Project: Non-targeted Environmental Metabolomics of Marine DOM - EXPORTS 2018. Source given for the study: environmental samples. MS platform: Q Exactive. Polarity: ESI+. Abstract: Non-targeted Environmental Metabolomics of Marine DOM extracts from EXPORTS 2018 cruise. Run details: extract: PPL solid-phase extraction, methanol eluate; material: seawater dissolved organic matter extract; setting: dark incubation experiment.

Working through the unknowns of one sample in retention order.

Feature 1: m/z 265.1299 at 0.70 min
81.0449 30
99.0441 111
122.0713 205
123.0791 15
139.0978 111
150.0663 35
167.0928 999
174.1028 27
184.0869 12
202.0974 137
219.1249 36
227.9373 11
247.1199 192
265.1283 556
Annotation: C12H17N4O3+; most likely C12H16N4O3 as [M+H]+. No structure assigned.
Assigned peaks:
  99.0441: C5H7O2+
  122.0713: C6H8N3+
  139.0978: C6H11N4+
  167.0928: C7H11N4O+ (C5H6O2 lost)
  202.0974: C11H12N3O+ (CH5NO2 lost)
  247.1199: C12H15N4O2+ (H2O lost)
  265.1283: C12H17N4O3+ precursor

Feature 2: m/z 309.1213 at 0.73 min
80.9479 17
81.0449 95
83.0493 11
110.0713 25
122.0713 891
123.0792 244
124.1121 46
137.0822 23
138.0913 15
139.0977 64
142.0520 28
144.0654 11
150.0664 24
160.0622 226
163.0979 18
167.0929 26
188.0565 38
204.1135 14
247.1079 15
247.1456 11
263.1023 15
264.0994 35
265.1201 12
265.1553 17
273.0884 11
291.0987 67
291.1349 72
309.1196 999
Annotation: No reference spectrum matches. No formula scored well. By mass alone: 160.0622 C7H6N5+, 139.0977 C6H11N4+, 124.1121 C8H14N+, 122.0713 C6H8N3+, 81.0449 C4H5N2+.

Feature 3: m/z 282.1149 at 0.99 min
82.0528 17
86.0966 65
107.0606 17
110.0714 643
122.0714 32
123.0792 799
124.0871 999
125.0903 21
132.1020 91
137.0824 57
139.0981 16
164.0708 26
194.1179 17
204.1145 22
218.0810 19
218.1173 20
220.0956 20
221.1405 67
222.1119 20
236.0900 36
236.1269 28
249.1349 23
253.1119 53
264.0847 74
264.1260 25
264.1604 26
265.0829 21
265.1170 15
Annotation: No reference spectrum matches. No formula scored well. By mass alone: 137.0824 C6H9N4+, 132.1020 C6H14NO2+, 86.0966 C5H12N+.

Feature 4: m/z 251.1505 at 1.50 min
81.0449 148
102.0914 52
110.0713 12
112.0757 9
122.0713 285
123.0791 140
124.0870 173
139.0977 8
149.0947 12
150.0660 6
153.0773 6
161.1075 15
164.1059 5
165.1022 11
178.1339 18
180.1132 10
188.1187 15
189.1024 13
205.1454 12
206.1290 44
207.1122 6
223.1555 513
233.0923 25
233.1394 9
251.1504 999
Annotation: C12H19N4O2+; most likely C12H18N4O2 as [M+H]+. No structure assigned.
Candidates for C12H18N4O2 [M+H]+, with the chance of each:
  CC(=CCCO)N(C=O)Cc1cnc(C)nc1N: 19%
  CCC(=O)C(C)N(C=O)Cc1cnc(C)nc1N (in silico): 9%
  not listed: 72%
Assigned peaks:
  81.0449: C4H5N2+
  102.0914: C5H12NO+
  122.0713: C6H8N3+
  123.0791: C6H9N3+•
  124.0870: C6H10N3+
  206.1290: C11H16N3O+ (CH3NO lost)
  223.1555: C11H19N4O+ (CO lost)
  251.1504: C12H19N4O2+ precursor

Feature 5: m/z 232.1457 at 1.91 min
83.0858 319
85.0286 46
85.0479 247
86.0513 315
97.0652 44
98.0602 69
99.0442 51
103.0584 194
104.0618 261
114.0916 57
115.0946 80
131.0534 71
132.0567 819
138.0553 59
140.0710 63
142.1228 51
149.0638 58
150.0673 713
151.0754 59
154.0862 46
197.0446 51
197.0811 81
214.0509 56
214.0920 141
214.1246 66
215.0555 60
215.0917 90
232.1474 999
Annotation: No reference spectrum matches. No formula scored well. By mass alone: 142.1228 C8H16NO+, 114.0916 C6H12NO+, 98.0602 C5H8NO+, 97.0652 C6H9O+, 83.0858 C6H11+.

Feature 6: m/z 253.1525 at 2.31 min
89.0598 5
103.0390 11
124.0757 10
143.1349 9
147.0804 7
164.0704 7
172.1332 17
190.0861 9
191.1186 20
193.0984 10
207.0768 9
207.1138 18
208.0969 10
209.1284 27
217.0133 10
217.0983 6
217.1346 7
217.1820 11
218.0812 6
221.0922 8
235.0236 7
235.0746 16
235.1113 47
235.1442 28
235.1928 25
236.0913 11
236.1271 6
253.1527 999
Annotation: Composition C11H22N2NaO3+; not identified further. This ion alone may not settle the call.

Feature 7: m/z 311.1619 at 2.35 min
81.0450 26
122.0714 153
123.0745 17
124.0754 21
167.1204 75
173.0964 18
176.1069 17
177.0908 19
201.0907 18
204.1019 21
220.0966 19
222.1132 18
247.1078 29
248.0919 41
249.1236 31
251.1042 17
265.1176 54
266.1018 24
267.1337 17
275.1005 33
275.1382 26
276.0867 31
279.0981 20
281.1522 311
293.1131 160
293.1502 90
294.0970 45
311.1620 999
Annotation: Probably not a sample metabolite as such: calcium adduct ion, CaC12H28N2O3Na+.

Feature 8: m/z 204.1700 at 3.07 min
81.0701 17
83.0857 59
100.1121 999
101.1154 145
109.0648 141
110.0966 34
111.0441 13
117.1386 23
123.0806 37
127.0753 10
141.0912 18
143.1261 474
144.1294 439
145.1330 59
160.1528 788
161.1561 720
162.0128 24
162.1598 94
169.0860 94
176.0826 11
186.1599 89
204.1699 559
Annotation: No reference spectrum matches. No formula scored well. By mass alone: 100.1121 C6H14N+, 83.0857 C6H11+.

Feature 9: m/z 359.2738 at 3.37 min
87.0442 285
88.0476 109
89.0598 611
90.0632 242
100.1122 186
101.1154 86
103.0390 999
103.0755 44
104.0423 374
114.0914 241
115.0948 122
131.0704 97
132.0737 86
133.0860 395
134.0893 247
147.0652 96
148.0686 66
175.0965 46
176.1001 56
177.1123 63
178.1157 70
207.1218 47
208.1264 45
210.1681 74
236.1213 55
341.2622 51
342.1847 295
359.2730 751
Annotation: C18H36N3O4+; most likely C18H35N3O4 as [M+H]+. No structure assigned. The selected precursor is its M+1 isotope peak.

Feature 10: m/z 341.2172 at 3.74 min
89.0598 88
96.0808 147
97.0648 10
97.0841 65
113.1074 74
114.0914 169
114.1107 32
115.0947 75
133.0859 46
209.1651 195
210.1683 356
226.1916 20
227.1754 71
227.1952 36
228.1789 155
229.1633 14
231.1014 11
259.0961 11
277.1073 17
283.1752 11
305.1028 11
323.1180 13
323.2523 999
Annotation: Best ion formula, uncertain: C15H33O8+. This scan alone may not settle the call. Much of the strong signal is not assigned to this ion.

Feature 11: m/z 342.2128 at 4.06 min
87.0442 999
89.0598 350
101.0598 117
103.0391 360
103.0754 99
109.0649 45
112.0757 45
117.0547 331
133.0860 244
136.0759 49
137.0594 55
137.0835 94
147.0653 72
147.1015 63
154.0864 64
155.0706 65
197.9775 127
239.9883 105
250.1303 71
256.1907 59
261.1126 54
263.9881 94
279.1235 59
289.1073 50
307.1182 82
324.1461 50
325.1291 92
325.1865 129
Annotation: C14H32NO8+; most likely C14H28O8 as [M+NH4]+. No structure assigned.
Assigned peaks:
  87.0442: C4H7O2+
  89.0598: C4H9O2+
  101.0598: C5H9O2+
  103.0391: C4H7O3+
  103.0754: C5H11O2+
  109.0649: C7H9O+
  117.0547: C5H9O3+
  133.0860: C6H13O3+
  137.0594: C8H9O2+
  147.0653: C6H11O4+
  147.1015: C7H15O3+
  154.0864: C8H12NO2+
  155.0706: C8H11O3+
  325.1865: C14H29O8+ (NH3 lost)

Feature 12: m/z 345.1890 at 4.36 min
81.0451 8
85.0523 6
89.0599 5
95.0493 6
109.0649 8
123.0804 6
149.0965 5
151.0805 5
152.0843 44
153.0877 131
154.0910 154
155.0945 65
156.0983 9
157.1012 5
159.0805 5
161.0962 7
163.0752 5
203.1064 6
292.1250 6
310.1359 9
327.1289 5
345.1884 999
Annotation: Composition C15H30NaO7+; not identified further. This ion alone may not settle the call.

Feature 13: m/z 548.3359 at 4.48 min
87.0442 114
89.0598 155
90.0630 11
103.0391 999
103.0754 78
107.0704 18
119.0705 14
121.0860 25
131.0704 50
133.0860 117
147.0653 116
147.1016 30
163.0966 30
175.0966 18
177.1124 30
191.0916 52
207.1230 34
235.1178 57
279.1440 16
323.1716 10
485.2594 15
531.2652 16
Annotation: [M+H]+ of C24H50O13, probably dodecaethylene glycol, OCCOCCOCCOCCOCCOCCOCCOCCOCCOCCOCCOCCO. Likely class: Organooxygen compounds. The selected precursor is its M+1 isotope peak.

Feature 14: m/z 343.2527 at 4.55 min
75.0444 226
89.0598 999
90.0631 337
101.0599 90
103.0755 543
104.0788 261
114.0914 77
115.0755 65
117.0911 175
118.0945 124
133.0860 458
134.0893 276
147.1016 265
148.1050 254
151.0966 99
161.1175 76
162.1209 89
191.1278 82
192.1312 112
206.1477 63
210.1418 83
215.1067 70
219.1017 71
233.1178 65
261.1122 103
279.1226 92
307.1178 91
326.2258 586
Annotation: Best ion formula, uncertain: C15H36NO7+. The selected precursor is its M+1 isotope peak.

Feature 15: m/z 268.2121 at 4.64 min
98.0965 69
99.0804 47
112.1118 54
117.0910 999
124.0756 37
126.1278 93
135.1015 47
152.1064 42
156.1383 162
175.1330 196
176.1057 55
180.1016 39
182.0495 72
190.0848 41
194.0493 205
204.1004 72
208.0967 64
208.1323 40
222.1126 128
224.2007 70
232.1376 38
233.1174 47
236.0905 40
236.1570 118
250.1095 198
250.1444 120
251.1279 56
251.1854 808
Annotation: Best ion formula, uncertain: C12H30NO5+.
Assigned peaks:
  98.0965: C6H12N+
  99.0804: C6H11O+
  112.1118: C7H14N+
  117.0910: C6H13O2+
  126.1278: C8H16N+
  135.1015: C6H15O3+
  152.1064: C9H14NO+
  156.1383: C9H18NO+
  175.1330: C9H19O3+ (C3H11NO2 lost)
  251.1854: C12H27O5+ (NH3 lost)

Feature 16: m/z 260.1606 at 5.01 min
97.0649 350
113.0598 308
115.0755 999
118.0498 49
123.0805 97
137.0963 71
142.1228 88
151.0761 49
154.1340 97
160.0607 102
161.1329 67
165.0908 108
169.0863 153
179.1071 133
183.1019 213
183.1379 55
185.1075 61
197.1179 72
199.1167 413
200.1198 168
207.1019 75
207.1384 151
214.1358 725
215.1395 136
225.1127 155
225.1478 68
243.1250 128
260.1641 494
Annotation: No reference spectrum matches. No formula scored well. By mass alone: 169.0863 C9H13O3+, 161.1329 C12H17+, 160.0607 C6H10NO4+, 154.1340 C8H16N3+, 142.1228 C8H16NO+, 137.0963 C9H13O+, 123.0805 C8H11O+, 115.0755 C6H11O2+, 113.0598 C6H9O2+, 97.0649 C6H9O+.

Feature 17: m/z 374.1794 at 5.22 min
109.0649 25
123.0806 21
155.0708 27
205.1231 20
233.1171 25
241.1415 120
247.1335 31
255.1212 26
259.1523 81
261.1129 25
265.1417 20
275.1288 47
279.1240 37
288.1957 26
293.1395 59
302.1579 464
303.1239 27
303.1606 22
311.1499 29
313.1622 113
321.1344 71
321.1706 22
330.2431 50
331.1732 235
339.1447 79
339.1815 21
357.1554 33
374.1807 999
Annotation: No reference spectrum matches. No formula scored well. Mass differences fit HNCO to 331.1732. By mass alone: 155.0708 C8H11O3+, 109.0649 C7H9O+.

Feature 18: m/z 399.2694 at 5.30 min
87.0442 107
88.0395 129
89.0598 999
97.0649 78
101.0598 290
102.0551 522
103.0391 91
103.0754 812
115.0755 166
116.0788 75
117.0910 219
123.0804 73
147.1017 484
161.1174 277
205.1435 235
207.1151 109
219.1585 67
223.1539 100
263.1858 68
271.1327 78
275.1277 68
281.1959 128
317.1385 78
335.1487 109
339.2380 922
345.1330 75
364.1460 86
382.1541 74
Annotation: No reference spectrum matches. No formula scored well. By mass alone: 161.1174 C8H17O3+, 147.1017 C7H15O3+, 123.0804 C8H11O+, 117.0910 C6H13O2+, 115.0755 C6H11O2+, 103.0754 C5H11O2+, 103.0391 C4H7O3+, 102.0551 C4H8NO2+, 101.0598 C5H9O2+, 97.0649 C6H9O+, 89.0598 C4H9O2+, 88.0395 C3H6NO2+, 87.0442 C4H7O2+. Commonly read as 89.0598 (polyethylene glycol unit), though other structures fit.

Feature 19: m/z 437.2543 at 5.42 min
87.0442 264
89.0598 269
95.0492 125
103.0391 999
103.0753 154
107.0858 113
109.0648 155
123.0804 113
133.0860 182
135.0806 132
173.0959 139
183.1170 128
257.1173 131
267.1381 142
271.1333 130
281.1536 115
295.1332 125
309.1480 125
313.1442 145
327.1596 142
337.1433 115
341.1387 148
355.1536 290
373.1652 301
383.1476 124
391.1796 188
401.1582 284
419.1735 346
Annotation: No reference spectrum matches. No formula scored well. By mass alone: 135.0806 C9H11O+, 133.0860 C6H13O3+, 123.0804 C8H11O+, 109.0648 C7H9O+, 107.0858 C8H11+, 103.0753 C5H11O2+, 103.0391 C4H7O3+, 95.0492 C6H7O+, 89.0598 C4H9O2+, 87.0442 C4H7O2+. Commonly read as 133.0860 (polyethylene glycol unit), 89.0598 (polyethylene glycol unit), though other structures fit.
